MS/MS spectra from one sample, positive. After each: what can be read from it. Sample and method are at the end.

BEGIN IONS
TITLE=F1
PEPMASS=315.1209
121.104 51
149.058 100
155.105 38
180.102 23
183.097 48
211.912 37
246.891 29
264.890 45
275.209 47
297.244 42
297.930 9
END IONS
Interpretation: Ion formula probably C18H19O5+. This ion alone may not settle the call. Some main peaks are unassigned, so the spectrum may be mixed. Observed at 1.7 min.

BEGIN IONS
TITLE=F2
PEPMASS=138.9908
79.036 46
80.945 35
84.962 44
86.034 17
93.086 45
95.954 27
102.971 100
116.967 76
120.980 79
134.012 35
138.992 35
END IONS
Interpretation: Reads as inorganic or metal-containing ion. Observed at 1.7 min.

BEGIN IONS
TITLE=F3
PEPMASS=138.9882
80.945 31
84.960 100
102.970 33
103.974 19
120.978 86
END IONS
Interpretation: Reads as inorganic or metal-containing ion. This scan alone may not settle the call. Observed at 1.8 min.

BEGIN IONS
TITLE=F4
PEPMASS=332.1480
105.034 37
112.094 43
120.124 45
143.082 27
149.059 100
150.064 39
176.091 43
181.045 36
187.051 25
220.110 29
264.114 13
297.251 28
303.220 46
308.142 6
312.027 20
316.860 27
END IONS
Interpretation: Ion formula C18H22NO5+; adduct and structure open. This scan alone may not settle the call. Some main peaks are unassigned, so the spectrum may be mixed. Observed at 1.8 min.

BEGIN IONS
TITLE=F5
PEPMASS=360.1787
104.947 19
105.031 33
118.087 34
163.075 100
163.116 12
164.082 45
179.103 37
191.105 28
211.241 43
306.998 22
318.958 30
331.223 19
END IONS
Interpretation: Ion formula probably C20H26NO5+. This scan alone may not settle the call. Observed at 1.9 min.

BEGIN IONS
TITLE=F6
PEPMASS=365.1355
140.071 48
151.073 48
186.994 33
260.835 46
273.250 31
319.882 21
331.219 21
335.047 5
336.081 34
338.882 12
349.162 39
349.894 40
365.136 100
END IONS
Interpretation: Ion formula probably C20H22NaO5+. This ion alone may not settle the call. Some main peaks are unassigned, so the spectrum may be mixed. Observed at 2.0 min.

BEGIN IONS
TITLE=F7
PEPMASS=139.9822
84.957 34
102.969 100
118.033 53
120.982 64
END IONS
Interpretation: Reads as inorganic or metal-containing ion. This scan alone may not settle the call. Observed at 2.0 min.

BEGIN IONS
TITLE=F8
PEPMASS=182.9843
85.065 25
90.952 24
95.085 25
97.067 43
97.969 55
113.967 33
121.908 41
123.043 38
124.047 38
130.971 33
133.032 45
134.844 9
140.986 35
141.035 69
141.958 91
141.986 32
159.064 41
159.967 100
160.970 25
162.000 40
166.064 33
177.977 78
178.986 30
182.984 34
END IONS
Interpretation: Reads as inorganic or metal-containing ion. This scan alone may not settle the call. Observed at 2.0 min.

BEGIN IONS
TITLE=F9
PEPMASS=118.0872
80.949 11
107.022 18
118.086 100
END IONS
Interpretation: Ion formula probably C5H12NO2+. This scan alone may not settle the call. Observed at 2.0 min.

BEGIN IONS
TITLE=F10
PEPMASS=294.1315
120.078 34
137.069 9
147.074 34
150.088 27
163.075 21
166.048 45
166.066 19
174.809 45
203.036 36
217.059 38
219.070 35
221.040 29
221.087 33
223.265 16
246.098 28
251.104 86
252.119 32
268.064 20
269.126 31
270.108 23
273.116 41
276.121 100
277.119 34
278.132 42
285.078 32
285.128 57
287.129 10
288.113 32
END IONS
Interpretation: Ion formula probably C15H20NO5+. This scan alone may not settle the call. Some main peaks are unassigned, so the spectrum may be mixed. Observed at 2.1 min.

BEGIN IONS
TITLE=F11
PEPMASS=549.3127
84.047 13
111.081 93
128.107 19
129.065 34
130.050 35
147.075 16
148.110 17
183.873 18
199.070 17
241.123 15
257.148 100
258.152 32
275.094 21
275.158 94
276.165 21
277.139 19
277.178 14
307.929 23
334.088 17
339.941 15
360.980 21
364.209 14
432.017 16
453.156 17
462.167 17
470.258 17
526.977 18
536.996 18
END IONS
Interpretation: Ion formula C24H45N4O10+; adduct and structure open. This scan alone may not settle the call. Observed at 2.1 min.
Peak assignments: 364.209: C15H30N3O7+; 334.088: C11H16N3O9+; 277.178: C17H25O3+; 277.139: C11H21N2O6+; 275.158: C12H23N2O5+; 257.148: C12H21N2O4+; 241.123: C16H17O2+; 199.070: C8H11N2O4+; 147.075: C5H11N2O3+; 130.050: C5H8NO3+; 129.065: C5H9N2O2+; 128.107: C7H14NO+; 111.081: C7H11O+

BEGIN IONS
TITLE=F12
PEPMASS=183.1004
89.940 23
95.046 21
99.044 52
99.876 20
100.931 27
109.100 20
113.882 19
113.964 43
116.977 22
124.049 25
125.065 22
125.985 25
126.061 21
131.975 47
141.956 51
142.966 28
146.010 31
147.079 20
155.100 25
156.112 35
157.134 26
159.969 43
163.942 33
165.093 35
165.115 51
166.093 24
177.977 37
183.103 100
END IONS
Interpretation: Ion formula C10H15O3+; adduct and structure open. This scan alone may not settle the call. Some main peaks are unassigned, so the spectrum may be mixed. Observed at 2.1 min.

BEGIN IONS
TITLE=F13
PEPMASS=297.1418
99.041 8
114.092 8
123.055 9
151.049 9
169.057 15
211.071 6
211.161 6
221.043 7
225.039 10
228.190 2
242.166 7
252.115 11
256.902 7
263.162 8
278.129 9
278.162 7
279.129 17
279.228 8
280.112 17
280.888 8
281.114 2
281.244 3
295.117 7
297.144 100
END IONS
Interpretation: Ion formula probably C12H22N2NaO5+. This scan alone may not settle the call. Observed at 2.1 min.

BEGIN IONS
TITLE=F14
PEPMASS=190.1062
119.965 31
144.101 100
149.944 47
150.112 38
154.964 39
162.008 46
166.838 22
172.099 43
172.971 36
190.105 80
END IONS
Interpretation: Ion formula C8H16NO4+; adduct and structure open. This scan alone may not settle the call. Observed at 2.1 min.

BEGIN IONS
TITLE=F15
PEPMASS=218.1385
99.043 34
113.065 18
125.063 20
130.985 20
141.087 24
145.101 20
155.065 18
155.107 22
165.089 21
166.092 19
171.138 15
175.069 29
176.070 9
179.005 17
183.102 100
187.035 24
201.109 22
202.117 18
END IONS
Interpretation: Ion formula C10H20NO4+; adduct and structure open. Observed at 2.2 min.

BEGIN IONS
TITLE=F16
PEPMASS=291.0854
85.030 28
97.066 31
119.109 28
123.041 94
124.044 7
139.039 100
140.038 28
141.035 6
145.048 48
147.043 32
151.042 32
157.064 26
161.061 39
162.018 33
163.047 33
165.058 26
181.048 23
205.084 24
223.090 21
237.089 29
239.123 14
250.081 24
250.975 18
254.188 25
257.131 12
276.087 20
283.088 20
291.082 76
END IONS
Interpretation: Neutral losses: C3H2O3 to 205.084. By mass alone: 97.066 C6H9O+. Observed at 2.2 min.

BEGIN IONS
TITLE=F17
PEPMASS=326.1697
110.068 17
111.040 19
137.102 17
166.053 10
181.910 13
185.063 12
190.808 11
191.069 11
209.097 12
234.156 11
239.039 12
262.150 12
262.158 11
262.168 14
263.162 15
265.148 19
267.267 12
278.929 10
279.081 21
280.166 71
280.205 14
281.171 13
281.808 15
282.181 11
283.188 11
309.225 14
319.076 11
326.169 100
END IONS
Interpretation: Ion formula probably C15H24N3O5+. This scan alone may not settle the call. Observed at 2.2 min.

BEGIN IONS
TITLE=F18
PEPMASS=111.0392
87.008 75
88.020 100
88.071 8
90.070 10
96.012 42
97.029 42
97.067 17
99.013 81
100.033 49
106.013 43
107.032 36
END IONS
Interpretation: Unknown. Observed at 2.2 min.

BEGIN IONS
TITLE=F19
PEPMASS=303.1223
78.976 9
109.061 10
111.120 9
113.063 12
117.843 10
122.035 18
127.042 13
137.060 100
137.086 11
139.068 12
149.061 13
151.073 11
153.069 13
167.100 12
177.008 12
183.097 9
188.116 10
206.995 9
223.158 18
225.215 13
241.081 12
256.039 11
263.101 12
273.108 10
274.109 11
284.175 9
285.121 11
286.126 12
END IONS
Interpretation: Ion formula probably C17H19O5+. Some main peaks are unassigned, so the spectrum may be mixed. Observed at 2.2 min.

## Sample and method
Organism or sample type: Homo sapiens
MS platform: maXis
Method: C18 positive ESI, maXis Q-TOF
Material: skin swab, Armpit
Time: week 9
Treatment: personal products resumed
Clinical group: healthy
Dataset: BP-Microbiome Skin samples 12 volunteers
